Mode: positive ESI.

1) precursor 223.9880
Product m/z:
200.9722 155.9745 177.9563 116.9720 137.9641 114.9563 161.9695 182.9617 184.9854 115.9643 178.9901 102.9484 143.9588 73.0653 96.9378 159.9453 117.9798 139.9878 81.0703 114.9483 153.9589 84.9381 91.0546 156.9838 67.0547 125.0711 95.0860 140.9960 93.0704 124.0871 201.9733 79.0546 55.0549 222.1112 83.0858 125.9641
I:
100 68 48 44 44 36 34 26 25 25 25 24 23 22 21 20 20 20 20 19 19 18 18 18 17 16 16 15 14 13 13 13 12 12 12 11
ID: Likely inorganic or metal-containing ion. A better scan would help confirm this. Estimated probability 0.78. RT = 3.8 min

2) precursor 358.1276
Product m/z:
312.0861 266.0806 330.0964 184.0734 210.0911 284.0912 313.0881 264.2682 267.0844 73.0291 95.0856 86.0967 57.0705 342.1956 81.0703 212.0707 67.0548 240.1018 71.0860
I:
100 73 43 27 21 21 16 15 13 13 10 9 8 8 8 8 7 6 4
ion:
[C17H14NO5+ loss of C2H6O] - - [C9H12O4+•] [C14H12NO+] [C16H14NO4+ loss of C3H6O2] - - - [C3H5O2+] [C7H11+] [C5H12N+] [C4H9+] - [C6H9+] [C13H10NO2+] [C5H7+] [C15H14NO2+] [C5H11+]
ID: Ion C19H20NO6+, likely [M+H]+ of C19H19NO6; structure open. Estimated probability 0.83. RT = 4.1 min

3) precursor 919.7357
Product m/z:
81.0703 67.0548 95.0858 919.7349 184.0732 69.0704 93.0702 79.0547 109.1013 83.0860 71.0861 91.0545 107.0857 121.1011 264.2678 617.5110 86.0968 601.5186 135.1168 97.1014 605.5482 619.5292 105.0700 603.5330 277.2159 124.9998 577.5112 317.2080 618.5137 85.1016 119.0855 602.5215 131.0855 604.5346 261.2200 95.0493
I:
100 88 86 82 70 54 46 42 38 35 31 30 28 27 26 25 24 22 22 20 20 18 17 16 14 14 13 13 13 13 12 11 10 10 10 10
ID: By mass alone: 135.1168 C10H15+, 131.0855 C10H11+, 121.1011 C9H13+, 119.0855 C9H11+, 109.1013 C8H13+, 107.0857 C8H11+, 105.0700 C8H9+, 97.1014 C7H13+, 95.0858 C7H11+, 95.0493 C6H7O+, 93.0702 C7H9+, 91.0545 C7H7+, 86.0968 C5H12N+, 85.1016 C6H13+, 83.0860 C6H11+, 81.0703 C6H9+, 79.0547 C6H7+, 71.0861 C5H11+, 69.0704 C5H9+, 67.0548 C5H7+. Commonly read as 91.0545 (benzyl or tropylium), though other structures fit. Formula: undetermined. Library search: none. RT = 4.0 min

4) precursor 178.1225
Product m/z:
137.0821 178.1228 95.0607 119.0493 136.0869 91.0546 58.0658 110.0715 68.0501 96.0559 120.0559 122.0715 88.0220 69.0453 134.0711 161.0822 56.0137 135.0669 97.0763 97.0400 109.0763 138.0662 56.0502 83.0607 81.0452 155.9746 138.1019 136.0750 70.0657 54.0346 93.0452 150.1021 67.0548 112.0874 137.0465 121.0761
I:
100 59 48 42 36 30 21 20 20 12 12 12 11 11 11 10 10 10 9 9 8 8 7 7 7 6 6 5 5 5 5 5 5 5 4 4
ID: Composition C11H16NO+; not identified further. RT = 3.8 min

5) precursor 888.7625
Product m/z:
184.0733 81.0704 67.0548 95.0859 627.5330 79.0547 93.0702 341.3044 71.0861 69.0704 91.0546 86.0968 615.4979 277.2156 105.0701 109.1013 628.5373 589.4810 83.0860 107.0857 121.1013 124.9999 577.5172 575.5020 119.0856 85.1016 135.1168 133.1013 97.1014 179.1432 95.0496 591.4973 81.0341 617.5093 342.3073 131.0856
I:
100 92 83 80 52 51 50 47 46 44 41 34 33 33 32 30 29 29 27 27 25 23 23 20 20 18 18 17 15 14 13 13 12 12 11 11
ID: By mass alone: 135.1168 C10H15+, 133.1013 C10H13+, 131.0856 C10H11+, 121.1013 C9H13+, 119.0856 C9H11+, 109.1013 C8H13+, 107.0857 C8H11+, 105.0701 C8H9+, 97.1014 C7H13+, 95.0859 C7H11+, 95.0496 C6H7O+, 93.0702 C7H9+, 91.0546 C7H7+, 86.0968 C5H12N+, 85.1016 C6H13+, 83.0860 C6H11+, 81.0704 C6H9+, 81.0341 C5H5O+, 79.0547 C6H7+, 71.0861 C5H11+, 69.0704 C5H9+, 67.0548 C5H7+. Commonly read as 91.0546 (benzyl or tropylium), though other structures fit. Formula: undetermined. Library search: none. RT = 3.9 min

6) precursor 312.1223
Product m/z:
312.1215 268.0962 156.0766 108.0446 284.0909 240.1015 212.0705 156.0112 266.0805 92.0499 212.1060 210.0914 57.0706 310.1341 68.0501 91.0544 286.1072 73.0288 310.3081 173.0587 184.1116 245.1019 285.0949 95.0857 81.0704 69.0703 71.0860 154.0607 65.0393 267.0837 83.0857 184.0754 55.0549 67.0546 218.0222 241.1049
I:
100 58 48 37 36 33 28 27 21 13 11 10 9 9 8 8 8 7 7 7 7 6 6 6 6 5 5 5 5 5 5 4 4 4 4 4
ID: Mass differences fit C2H4 to 284.0909, C2H6O to 266.0805. By mass alone: 156.0766 C6H10N3O2+, 108.0446 C6H6NO+, 95.0857 C7H11+, 92.0499 C6H6N+, 91.0544 C7H7+, 83.0857 C6H11+, 81.0704 C6H9+, 73.0288 C3H5O2+, 71.0860 C5H11+, 69.0703 C5H9+, 68.0501 C4H6N+, 67.0546 C5H7+, 65.0393 C5H5+, 57.0706 C4H9+, 55.0549 C4H7+. Ranked ion formulas (unconfirmed): C10H22N3O6S+, score 0.47. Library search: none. RT = 4.1 min

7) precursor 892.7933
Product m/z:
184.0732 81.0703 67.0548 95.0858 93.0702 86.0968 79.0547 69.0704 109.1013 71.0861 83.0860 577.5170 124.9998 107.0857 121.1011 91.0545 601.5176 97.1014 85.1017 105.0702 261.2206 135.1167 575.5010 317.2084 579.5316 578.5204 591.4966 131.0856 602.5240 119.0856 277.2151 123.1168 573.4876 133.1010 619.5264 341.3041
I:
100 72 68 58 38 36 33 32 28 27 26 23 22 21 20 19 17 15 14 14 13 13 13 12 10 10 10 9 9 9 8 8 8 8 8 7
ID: By mass alone: 135.1167 C10H15+, 133.1010 C10H13+, 131.0856 C10H11+, 123.1168 C9H15+, 121.1011 C9H13+, 119.0856 C9H11+, 109.1013 C8H13+, 107.0857 C8H11+, 105.0702 C8H9+, 97.1014 C7H13+, 95.0858 C7H11+, 93.0702 C7H9+, 91.0545 C7H7+, 86.0968 C5H12N+, 85.1017 C6H13+, 83.0860 C6H11+, 81.0703 C6H9+, 79.0547 C6H7+, 71.0861 C5H11+, 69.0704 C5H9+, 67.0548 C5H7+. Commonly read as 91.0545 (benzyl or tropylium), though other structures fit. Formula: undetermined. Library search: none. RT = 3.8 min

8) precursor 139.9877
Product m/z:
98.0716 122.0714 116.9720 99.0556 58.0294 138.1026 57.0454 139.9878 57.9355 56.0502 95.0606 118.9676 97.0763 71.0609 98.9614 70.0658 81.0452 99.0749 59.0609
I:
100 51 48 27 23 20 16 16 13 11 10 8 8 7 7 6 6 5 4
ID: Formula: undetermined. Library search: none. RT = 4.1 min

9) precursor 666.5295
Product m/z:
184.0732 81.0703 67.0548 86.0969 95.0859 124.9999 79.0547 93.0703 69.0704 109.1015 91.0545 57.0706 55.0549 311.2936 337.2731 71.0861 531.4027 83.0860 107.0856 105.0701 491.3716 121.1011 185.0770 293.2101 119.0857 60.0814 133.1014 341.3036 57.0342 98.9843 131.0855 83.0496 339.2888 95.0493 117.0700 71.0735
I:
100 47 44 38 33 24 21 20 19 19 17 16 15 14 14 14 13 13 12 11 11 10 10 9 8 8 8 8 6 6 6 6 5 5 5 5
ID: By mass alone: 133.1014 C10H13+, 131.0855 C10H11+, 121.1011 C9H13+, 119.0857 C9H11+, 117.0700 C9H9+, 109.1015 C8H13+, 107.0856 C8H11+, 105.0701 C8H9+, 95.0859 C7H11+, 95.0493 C6H7O+, 93.0703 C7H9+, 91.0545 C7H7+, 86.0969 C5H12N+, 83.0860 C6H11+, 83.0496 C5H7O+, 81.0703 C6H9+, 79.0547 C6H7+, 71.0861 C5H11+, 69.0704 C5H9+, 67.0548 C5H7+, 60.0814 C3H10N+, 57.0706 C4H9+, 57.0342 C3H5O+, 55.0549 C4H7+. Commonly read as 91.0545 (benzyl or tropylium), though other structures fit. Formula: undetermined. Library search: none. RT = 3.8 min

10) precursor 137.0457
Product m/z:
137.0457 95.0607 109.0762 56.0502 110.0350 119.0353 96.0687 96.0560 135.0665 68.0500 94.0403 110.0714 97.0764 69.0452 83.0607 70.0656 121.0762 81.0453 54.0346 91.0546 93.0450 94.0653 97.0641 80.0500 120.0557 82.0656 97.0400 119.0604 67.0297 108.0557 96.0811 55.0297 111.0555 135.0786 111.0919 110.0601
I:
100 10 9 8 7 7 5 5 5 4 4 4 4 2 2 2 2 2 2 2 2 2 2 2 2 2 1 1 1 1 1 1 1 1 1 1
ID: Ion C5H5N4O+, likely [M+H]+ of C5H4N4O; structure open. RT = 3.9 min

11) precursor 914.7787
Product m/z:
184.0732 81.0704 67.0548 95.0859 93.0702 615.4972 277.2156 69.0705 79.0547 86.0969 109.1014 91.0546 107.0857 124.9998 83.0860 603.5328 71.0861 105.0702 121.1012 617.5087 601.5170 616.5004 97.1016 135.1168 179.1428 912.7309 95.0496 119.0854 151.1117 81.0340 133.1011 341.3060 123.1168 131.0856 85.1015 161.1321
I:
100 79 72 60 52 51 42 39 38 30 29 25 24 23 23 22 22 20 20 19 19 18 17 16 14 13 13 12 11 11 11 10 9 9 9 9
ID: By mass alone: 135.1168 C10H15+, 133.1011 C10H13+, 131.0856 C10H11+, 123.1168 C9H15+, 121.1012 C9H13+, 119.0854 C9H11+, 109.1014 C8H13+, 107.0857 C8H11+, 105.0702 C8H9+, 97.1016 C7H13+, 95.0859 C7H11+, 95.0496 C6H7O+, 93.0702 C7H9+, 91.0546 C7H7+, 86.0969 C5H12N+, 85.1015 C6H13+, 83.0860 C6H11+, 81.0704 C6H9+, 81.0340 C5H5O+, 79.0547 C6H7+, 71.0861 C5H11+, 69.0705 C5H9+, 67.0548 C5H7+. Commonly read as 91.0546 (benzyl or tropylium), though other structures fit. Formula: undetermined. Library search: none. RT = 3.9 min

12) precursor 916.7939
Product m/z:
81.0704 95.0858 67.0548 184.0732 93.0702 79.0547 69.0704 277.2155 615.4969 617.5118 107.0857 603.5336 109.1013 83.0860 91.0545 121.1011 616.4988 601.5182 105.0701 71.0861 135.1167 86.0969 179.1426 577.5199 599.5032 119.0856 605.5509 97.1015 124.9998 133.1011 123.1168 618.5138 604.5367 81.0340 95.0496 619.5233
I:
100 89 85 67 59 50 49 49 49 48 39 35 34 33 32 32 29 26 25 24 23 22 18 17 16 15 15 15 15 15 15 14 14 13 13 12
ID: By mass alone: 135.1167 C10H15+, 133.1011 C10H13+, 123.1168 C9H15+, 121.1011 C9H13+, 119.0856 C9H11+, 109.1013 C8H13+, 107.0857 C8H11+, 105.0701 C8H9+, 97.1015 C7H13+, 95.0858 C7H11+, 95.0496 C6H7O+, 93.0702 C7H9+, 91.0545 C7H7+, 86.0969 C5H12N+, 83.0860 C6H11+, 81.0704 C6H9+, 81.0340 C5H5O+, 79.0547 C6H7+, 71.0861 C5H11+, 69.0704 C5H9+, 67.0548 C5H7+. Commonly read as 91.0545 (benzyl or tropylium), though other structures fit. Formula: undetermined. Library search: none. RT = 4.1 min

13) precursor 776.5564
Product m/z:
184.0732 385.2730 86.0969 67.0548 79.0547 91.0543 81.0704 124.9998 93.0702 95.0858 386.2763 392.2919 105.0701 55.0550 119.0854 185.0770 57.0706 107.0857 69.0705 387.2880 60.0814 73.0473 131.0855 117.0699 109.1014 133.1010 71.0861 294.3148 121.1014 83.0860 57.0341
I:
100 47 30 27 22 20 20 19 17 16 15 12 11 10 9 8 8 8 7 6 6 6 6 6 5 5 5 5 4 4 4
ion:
[C5H15NO4P+] - [C5H12N+] [C5H7+] [C6H7+] [C7H7+] [C6H9+] [C2H6O4P+] [C7H9+] [C7H11+] - [C20H43NO4P+] [C8H9+] [C4H7+] [C9H11+] - [C4H9+] [C8H11+] [C5H9+] - [C3H10N+] - [C10H11+] [C9H9+] [C8H13+] [C10H13+] [C5H11+] - [C9H13+] [C6H11+] [C3H5O+]
ID: Best ion formula, uncertain: C45H79NO7P+. Likely class: Glycerophospholipids. Estimated probability 0.85. RT = 4.2 min

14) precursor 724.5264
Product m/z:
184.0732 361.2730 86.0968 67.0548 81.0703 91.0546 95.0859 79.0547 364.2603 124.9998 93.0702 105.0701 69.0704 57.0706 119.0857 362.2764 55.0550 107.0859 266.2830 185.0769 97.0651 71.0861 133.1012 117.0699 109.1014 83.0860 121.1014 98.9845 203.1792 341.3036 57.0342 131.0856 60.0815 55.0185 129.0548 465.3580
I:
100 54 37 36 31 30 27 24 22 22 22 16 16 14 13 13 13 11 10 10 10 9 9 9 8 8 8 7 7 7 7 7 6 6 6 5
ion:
[C5H15NO4P+] - [C5H12N+] [C5H7+] [C6H9+] [C7H7+] [C7H11+] [C6H7+] [C22H36O4+•] [C2H6O4P+] [C7H9+] [C8H9+] [C5H9+] [C4H9+] [C9H11+] - [C4H7+] [C8H11+] - - [C6H9O+] [C5H11+] [C10H13+] [C9H9+] [C8H13+] [C6H11+] [C9H13+] [H4O4P+] [C15H23+] - [C3H5O+] [C10H11+] [C3H10N+] [C3H3O+] [C6H9O3+] -
ID: Best ion formula, uncertain: C41H75NO7P+. Estimated probability 0.69. RT = 3.7 min

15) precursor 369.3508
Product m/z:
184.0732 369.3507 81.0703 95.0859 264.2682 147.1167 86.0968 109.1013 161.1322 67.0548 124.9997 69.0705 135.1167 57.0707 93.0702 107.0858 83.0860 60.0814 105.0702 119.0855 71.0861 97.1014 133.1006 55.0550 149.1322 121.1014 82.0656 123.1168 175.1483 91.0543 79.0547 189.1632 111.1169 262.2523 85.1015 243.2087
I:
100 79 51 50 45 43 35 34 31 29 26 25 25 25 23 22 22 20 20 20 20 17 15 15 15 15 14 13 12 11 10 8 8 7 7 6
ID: By mass alone: 149.1322 C11H17+, 147.1167 C11H15+, 135.1167 C10H15+, 123.1168 C9H15+, 121.1014 C9H13+, 119.0855 C9H11+, 111.1169 C8H15+, 109.1013 C8H13+, 107.0858 C8H11+, 105.0702 C8H9+, 97.1014 C7H13+, 95.0859 C7H11+, 93.0702 C7H9+, 91.0543 C7H7+, 86.0968 C5H12N+, 85.1015 C6H13+, 83.0860 C6H11+, 82.0656 C5H8N+, 81.0703 C6H9+, 79.0547 C6H7+, 71.0861 C5H11+, 69.0705 C5H9+, 67.0548 C5H7+, 60.0814 C3H10N+, 57.0707 C4H9+, 55.0550 C4H7+. Formula: undetermined. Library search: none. RT = 3.6 min

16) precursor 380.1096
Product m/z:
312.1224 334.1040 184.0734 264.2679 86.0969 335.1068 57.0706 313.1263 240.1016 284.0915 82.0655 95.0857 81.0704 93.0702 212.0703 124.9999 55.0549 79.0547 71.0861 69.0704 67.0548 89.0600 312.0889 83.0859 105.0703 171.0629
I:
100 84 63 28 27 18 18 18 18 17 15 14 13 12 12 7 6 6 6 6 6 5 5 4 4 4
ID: By mass alone: 95.0857 C7H11+, 93.0702 C7H9+, 89.0600 C4H9O2+, 86.0969 C5H12N+, 82.0655 C5H8N+, 81.0704 C6H9+, 79.0547 C6H7+, 71.0861 C5H11+, 69.0704 C5H9+, 67.0548 C5H7+, 57.0706 C4H9+, 55.0549 C4H7+. Formula: undetermined. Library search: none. RT = 4.1 min

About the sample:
Organism: Mus musculus
MS platform: Q Exactive
Study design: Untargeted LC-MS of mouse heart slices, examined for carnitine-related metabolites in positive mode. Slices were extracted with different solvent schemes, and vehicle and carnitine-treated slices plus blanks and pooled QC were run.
Run type: standard
Method: C8 column, positive mode, Q Exactive
Data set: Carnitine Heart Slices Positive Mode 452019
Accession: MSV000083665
